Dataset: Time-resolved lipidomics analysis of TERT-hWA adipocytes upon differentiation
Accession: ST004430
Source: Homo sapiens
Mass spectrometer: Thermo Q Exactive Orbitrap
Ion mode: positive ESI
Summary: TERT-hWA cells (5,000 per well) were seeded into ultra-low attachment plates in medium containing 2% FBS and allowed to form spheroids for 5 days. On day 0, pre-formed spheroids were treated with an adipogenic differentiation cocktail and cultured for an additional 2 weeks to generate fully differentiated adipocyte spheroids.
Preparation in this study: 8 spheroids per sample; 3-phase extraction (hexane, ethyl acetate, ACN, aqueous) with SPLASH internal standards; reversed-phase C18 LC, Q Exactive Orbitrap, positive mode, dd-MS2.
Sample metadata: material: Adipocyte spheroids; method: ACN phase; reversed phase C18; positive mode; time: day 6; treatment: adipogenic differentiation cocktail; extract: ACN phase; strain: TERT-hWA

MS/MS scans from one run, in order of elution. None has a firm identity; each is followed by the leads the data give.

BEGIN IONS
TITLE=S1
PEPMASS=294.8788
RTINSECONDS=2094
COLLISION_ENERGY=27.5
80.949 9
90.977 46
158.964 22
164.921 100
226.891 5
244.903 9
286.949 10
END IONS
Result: Likely inorganic or metal-containing ion. Estimated probability 0.80. The spectrum may be mixed.

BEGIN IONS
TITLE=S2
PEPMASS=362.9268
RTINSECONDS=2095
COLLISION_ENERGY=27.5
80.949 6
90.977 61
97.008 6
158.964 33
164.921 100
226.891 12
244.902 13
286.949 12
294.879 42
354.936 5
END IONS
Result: Likely inorganic or metal-containing ion. Estimated probability 0.80. The spectrum may be mixed.

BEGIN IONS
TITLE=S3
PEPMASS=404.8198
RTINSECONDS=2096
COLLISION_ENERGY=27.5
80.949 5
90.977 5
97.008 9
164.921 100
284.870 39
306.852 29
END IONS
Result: Likely inorganic or metal-containing ion. Estimated probability 0.80.

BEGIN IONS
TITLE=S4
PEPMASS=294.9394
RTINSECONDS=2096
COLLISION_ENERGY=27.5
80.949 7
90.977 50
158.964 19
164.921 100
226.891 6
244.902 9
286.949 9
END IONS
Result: Likely inorganic or metal-containing ion. This scan alone may not settle the call. Estimated probability 0.78. The spectrum may be mixed.

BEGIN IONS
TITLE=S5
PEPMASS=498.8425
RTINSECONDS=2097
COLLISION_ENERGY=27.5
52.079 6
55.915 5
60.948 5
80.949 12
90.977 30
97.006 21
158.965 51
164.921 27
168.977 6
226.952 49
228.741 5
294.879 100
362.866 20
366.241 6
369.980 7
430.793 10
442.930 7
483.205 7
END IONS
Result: Likely inorganic or metal-containing ion. Estimated probability 0.80. The spectrum may be mixed.

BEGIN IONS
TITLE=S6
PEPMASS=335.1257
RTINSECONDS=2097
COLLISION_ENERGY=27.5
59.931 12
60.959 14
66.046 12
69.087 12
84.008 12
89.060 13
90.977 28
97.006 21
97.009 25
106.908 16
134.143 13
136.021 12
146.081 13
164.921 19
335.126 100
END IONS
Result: Composition C19H20NaO4+; not identified further. Another ion of the same compound would help confirm this. Some main peaks are unassigned, so the spectrum may be mixed.

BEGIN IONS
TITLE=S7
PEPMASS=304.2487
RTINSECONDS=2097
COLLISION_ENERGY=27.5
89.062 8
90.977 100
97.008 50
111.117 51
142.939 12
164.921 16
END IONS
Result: Composition C16H34NO4+; not identified further. This scan alone may not settle the call. Some main peaks are unassigned, so the spectrum may be mixed. The spectrum may be mixed.

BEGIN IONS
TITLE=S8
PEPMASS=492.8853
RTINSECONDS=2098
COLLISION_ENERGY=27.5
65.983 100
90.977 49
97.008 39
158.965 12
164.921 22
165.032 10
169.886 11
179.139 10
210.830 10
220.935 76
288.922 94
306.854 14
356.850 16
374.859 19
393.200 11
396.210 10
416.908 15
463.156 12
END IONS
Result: Likely inorganic or metal-containing ion. Estimated probability 0.80.

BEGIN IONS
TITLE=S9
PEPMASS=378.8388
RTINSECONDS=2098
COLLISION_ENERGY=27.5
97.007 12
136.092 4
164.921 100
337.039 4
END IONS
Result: Likely inorganic or metal-containing ion. This scan alone may not settle the call. Estimated probability 0.78.

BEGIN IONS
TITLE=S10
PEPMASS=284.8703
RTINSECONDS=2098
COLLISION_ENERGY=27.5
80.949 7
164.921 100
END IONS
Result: Likely inorganic or metal-containing ion. Estimated probability 0.80.

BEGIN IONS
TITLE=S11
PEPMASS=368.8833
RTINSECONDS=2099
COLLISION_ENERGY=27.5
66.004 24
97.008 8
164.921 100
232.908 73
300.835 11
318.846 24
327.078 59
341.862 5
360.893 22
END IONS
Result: Likely inorganic or metal-containing ion. Estimated probability 0.80. The spectrum may be mixed.

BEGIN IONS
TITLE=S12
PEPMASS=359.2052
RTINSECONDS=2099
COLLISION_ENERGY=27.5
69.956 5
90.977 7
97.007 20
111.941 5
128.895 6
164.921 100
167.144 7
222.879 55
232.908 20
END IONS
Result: Ion formula probably C21H28NO4+. What was isolated is the M+1 isotope of that ion.

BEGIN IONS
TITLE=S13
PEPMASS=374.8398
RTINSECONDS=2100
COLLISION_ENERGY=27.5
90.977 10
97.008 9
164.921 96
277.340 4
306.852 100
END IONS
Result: Likely inorganic or metal-containing ion. Estimated probability 0.80.

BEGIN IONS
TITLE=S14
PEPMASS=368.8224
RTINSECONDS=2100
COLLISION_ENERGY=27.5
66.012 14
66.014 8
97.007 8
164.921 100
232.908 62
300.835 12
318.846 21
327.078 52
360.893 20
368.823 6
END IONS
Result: Likely inorganic or metal-containing ion. Estimated probability 0.80. The spectrum may be mixed.
